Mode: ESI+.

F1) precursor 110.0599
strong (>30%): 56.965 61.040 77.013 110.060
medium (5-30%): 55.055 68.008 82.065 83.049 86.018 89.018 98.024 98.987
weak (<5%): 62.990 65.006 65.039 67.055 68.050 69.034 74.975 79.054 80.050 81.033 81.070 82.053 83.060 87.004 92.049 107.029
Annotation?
Ion formula probably C6H8NO+. Some main peaks are unassigned, so the spectrum may be mixed. It comes off at 1.2 min.

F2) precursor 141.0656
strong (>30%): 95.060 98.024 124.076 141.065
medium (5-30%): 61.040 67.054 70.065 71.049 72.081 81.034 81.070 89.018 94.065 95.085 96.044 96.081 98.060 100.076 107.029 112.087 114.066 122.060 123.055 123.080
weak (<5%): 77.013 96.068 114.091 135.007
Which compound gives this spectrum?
Likely formula C6H8N2O2 ([M+H]+, ion C6H9N2O2+). It comes off at 1.4 min.

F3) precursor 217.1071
strong (>30%): 109.065 [C7H9O+] 121.065 [C8H9O+] 155.070 [C8H11O3+] 169.086 [C9H13O3+]
medium (5-30%): 79.054 [C6H7+] 81.034 [C5H5O+] 81.070 [C6H9+] 93.070 [C7H9+] 95.049 [C6H7O+] 95.085 [C7H11+] 111.081 [C7H11O+] 112.076 112.112 125.060 [C7H9O2+] 128.107 135.080 [C9H11O+] 137.060 [C8H9O2+] 139.075 [C8H11O2+] 153.091 [C9H13O2+] 154.122 156.082 158.118 163.076 [C10H11O2+] 170.118 176.071 181.086 [C10H13O3+] 198.113 199.096 [C10H15O4+]
Identity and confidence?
Likely formula C10H16O5 ([M+H]+, ion C10H17O5+). It comes off at 1.2 min.

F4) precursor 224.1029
strong (>30%): 126.022 178.098 [C9H12N3O+] 179.070 224.103 [C10H14N3O3+ precursor]
medium (5-30%): 61.040 71.086 [C5H11+] 81.034 [C5H5O+] 81.070 [C6H9+] 95.049 [C6H7O+] 95.086 [C7H11+] 99.080 [C6H11O+] 111.044 [C6H7O2+] 114.066 [C4H8N3O+] 121.065 [C8H9O+] 123.081 [C8H11O+] 131.049 [C9H7O+] 136.076 [C8H10NO+] 137.060 [C8H9O2+] 141.091 [C8H13O2+] 149.023 [C8H5O3+] 150.055 [C8H8NO2+] 161.060 163.003 163.075 164.070 [C9H10NO2+] 165.055 [C9H9O3+] 165.090 206.118
What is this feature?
Ion formula probably C10H14N3O3+. It comes off at 1.2 min.

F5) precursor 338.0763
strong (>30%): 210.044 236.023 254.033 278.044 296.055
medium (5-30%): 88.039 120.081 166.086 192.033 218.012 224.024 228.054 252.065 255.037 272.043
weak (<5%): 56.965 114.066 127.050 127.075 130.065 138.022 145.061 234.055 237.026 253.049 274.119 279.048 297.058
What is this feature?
Fragments with one fitting formula: 120.081 C8H10N+, 88.039 C3H6NO2+. It comes off at 1.4 min.

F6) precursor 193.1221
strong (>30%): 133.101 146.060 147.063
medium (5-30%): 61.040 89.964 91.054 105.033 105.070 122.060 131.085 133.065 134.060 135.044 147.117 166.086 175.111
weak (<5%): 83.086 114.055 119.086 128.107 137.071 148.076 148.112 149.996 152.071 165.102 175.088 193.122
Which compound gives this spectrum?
Likely formula C12H16O2 ([M+H]+, ion C12H17O2+). Some main peaks are unassigned, so the spectrum may be mixed. It comes off at 1.4 min.

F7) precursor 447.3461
strong (>30%): 85.029 [C4H5O2+] 114.066 127.039 [C6H7O3+] 133.065 [C9H9O+] 175.075 [C11H11O2+] 193.086 [C11H13O3+] 210.044 236.023 254.033
medium (5-30%): 61.040 66.061 70.065 84.044 84.081 86.046 86.097 94.022 105.033 [C7H5O+] 119.086 [C9H11+] 129.054 [C6H9O3+] 137.060 [C8H9O2+] 147.080 [C10H11O+] 165.091 [C10H13O2+] 192.033 193.122 [C12H17O2+] 255.038 259.202 431.833
Best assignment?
Ion formula probably C28H47O4+. It comes off at 1.3 min.

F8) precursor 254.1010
strong (>30%): 136.076 [C8H10NO+ tyrosine immonium] 208.097 [C11H14NO3+]
medium (5-30%): 81.034 [C5H5O+] 85.029 [C4H5O2+] 105.033 [C7H5O+] 119.049 [C8H7O+] 127.039 [C6H7O3+] 146.060 [C9H8NO+] 162.055 [C9H8NO2+] 165.055 [C9H9O3+ (piece *C(Cc1ccc(O)cc1)C(=O)O)] 176.071 [C10H10NO2+] 182.082 [C9H12NO3+ (piece *NC(Cc1ccc(O)cc1)C(=O)O)] 188.071 [C11H10NO2+] 190.112 192.102 [C11H14NO2+] 206.081 [C11H12NO3+] 218.081 [C12H12NO3+] 236.091 [C12H14NO4+] 254.101 [C12H16NO5+ precursor]
weak (<5%): 61.040 84.081 [C5H10N+] 91.054 108.044 [C6H6NO+] 114.066 123.044 137.079 166.086 190.086 [C11H12NO2+]
What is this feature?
Likely N-Lactoyl-tyrosine (N-Lac-Tyr), CC(O)C(=O)NC(Cc1ccc(O)cc1)C(=O)O (C12H15NO5, [M+H]+). Likely class: Carboxylic acids and derivatives. It comes off at 1.3 min.
Possible structures for C12H15NO5 [M+H]+ (probability): 82% N-Lactoyl-tyrosine (N-Lac-Tyr), CC(O)C(=O)NC(Cc1ccc(O)cc1)C(=O)O | 18% something else

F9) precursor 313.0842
strong (>30%): 166.032 [C8H8NOS+] 208.043 [C10H10NO2S+]
medium (5-30%): 85.028 [C4H5O2+] 103.039 [C4H7O3+] 130.050 [C5H8NO3+ (piece *CC(NC(C)=O)C(=O)O)] 140.016 [C6H6NOS+] 182.027 [C8H8NO2S+ (piece *Sc1cc(NC(C)=O)ccc1O)] 194.027 [C9H8NO2S+] 209.046 225.069 [C10H13N2O2S+] 271.074 [C11H15N2O4S+]
weak (<5%): 87.044 89.060 [C4H9O2+] 100.076 108.044 [C6H6NO+] 133.086 141.102 [C7H13N2O+] 142.032 153.055 162.022 [C5H8NO3S+ (piece *SCC(NC(C)=O)C(=O)O)] 167.017 169.097 169.134 184.042 [C8H10NO2S+ (piece *Sc1cc(NC(C)=O)ccc1O)] 253.065 254.047 295.074 [C13H15N2O4S+] 313.084 [C13H17N2O5S+ precursor]
What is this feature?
Likely Acetaminophen mercapturate, CC(=O)Nc1ccc(O)c(SCC(NC(C)=O)C(=O)O)c1 (C13H16N2O5S, [M+H]+). It comes off at 1.4 min.
Possible structures for C13H16N2O5S [M+H]+ (probability): 74% Acetaminophen mercapturate, CC(=O)Nc1ccc(O)c(SCC(NC(C)=O)C(=O)O)c1 | 26% something else

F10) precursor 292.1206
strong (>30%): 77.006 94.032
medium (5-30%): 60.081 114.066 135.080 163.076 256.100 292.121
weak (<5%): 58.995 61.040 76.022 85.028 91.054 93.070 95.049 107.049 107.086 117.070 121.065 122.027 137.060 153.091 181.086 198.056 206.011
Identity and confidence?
Formula candidates: C12H22NO5S+, score 0.79. The first would be C12H21NO5S as [M+H]+. Under C12H22NO5S+: main product ions: 256.100 C12H18NO3S+, 163.076 C10H11O2+, 135.080 C9H11O+, 94.032 C2H8NOS+, 77.006 C2H5OS+, 60.081 C3H10N+. It comes off at 1.4 min.

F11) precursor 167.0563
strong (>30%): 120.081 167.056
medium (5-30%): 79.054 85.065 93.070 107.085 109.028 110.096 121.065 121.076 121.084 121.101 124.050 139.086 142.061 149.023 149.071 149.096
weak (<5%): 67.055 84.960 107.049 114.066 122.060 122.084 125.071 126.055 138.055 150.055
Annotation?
Likely formula C6H6N4O2 ([M+H]+, ion C6H7N4O2+). It comes off at 1.3 min.

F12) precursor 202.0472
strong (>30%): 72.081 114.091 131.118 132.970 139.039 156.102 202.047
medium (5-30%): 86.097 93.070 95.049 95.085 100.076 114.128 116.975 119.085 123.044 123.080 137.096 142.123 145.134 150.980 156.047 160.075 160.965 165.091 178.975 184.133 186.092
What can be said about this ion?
Ion formula probably C9H9NNaO3+. This ion alone may not settle the call. Some main peaks are unassigned, so the spectrum may be mixed. It comes off at 1.3 min.

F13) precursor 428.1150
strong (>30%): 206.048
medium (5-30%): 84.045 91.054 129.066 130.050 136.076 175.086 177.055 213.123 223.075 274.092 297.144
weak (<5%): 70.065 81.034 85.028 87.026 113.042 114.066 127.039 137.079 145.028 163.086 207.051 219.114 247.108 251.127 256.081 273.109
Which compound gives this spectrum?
Fragments with one fitting formula: 136.076 C8H10NO+, 130.050 C5H8NO3+, 129.066 C5H9N2O2+, 91.054 C7H7+, 84.045 C4H6NO+. Often a marker: 136.076 (tyrosine immonium), 84.045 (glutamate or glutamine fragment); isomers are possible. Formula candidates: C14H26N3O8S2+, score 0.33. It comes off at 1.3 min.

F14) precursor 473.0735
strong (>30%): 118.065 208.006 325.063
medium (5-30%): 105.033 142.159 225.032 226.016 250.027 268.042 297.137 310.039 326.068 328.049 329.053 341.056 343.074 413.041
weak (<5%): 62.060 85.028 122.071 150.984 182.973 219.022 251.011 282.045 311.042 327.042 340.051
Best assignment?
Fragments with one fitting formula: 142.159 C9H20N+, 118.065 C8H8N+. It comes off at 1.3 min.

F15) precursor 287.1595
strong (>30%): 84.044 [C4H6NO+] 95.086 [C7H11+] 99.080 [C6H11O+] 123.080 [C8H11O+] 129.066 [C5H9N2O2+] 130.050 [C5H8NO3+] 147.076 [C5H11N2O3+]
medium (5-30%): 81.070 [C6H9+] 83.060 [C4H7N2+] 101.071 [C4H9N2O+] 102.055 [C4H8NO2+] 140.107 [C8H14NO+] 141.091 [C8H13O2+] 158.118 [C8H16NO2+] 252.123 [C13H18NO4+] 269.149 [C13H21N2O4+] 287.160 [C13H23N2O5+ precursor]
weak (<5%): 67.055 69.070 86.096 97.065 100.084 131.053 224.128 242.138 [C12H20NO4+] 243.134 251.140 270.133
Identity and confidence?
Likely formula C13H22N2O5 ([M+H]+, ion C13H23N2O5+). It comes off at 1.2 min.

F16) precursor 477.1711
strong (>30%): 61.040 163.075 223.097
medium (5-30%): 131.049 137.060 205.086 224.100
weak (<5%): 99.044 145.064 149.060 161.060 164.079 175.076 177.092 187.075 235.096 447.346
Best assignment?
Formula candidates: C19H29N2O12+, score 0.82. The first would be C19H28N2O12 as [M+H]+. Under C19H29N2O12+: fragment formulas: 223.097 C12H15O4+, 205.086 C12H13O3+, 163.075 C10H11O2+, 137.060 C8H9O2+, 131.049 C9H7O+. It comes off at 1.3 min.

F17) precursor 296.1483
strong (>30%): 85.028 [C4H5O2+] 296.149 [C15H22NO5+ precursor]
medium (5-30%): 60.081 [C3H10N+] 107.049 [C7H7O+] 120.081 [C8H10N+] 166.086 [C9H12NO2+] 237.076 [C12H13O5+]
weak (<5%): 61.040 84.044 86.032 121.084 130.050 144.102 167.090 210.044 236.023 254.033
What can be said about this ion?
Likely formula C15H21NO5 ([M+H]+, ion C15H22NO5+). It comes off at 1.4 min.
Possible structures for C15H21NO5 [M+H]+ (probability): 25% 4-hydroxyphenylacetoylcarnitine, C[N+](C)(C)CC(CC(=O)[O-])OC(=O)Cc1ccc(O)cc1 | 3% C[N+](C)(C)CC(CC(=O)[O-])OC(=O)Cc1cccc(O)c1 (in silico) | 72% something else

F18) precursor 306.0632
strong (>30%): 131.049 [C9H7O+] 149.060 [C9H9O2+] 229.016 [C9H9O5S+] 289.037 [C11H13O7S+]
medium (5-30%): 117.070 [C9H9+] 123.044 [C7H7O2+] 163.075 [C10H11O2+] 191.070 209.081 [C11H13O4+] 243.032 [C10H11O5S+]
weak (<5%): 61.040 99.044 103.054 126.022 132.052 145.065 147.044 150.063 202.144 203.000 [C7H7O5S+] 210.084 230.020 271.027 290.040
Annotation?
Ion formula probably C11H16NO7S+. It comes off at 1.3 min.
Possible structures for C11H12O7S [M+NH4]+ (probability): 16% O=C1CCC(Cc2ccc(O)c(OS(=O)(=O)O)c2)O1 | 4% O=C1CCC(Cc2ccc(OS(=O)(=O)O)c(O)c2)O1 | 80% something else

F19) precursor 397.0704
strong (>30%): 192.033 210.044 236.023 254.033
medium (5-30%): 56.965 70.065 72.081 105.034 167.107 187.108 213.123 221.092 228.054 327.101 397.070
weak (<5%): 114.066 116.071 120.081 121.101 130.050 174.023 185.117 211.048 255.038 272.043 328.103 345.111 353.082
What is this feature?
Fragments with one fitting formula: 167.107 C10H15O2+, 72.081 C4H10N+, 70.065 C4H8N+. Formula candidates: C16H17N2O8S+, score 0.21. It comes off at 1.3 min.

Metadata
Organism: Homo sapiens
Acquired on: Q Exactive
Preparation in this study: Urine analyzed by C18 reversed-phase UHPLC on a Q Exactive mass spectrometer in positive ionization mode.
Method: C18 RP-UHPLC positive mode, Q Exactive
Material: urine
Clinical group: healthy
Title: SEED Grants - - Urine
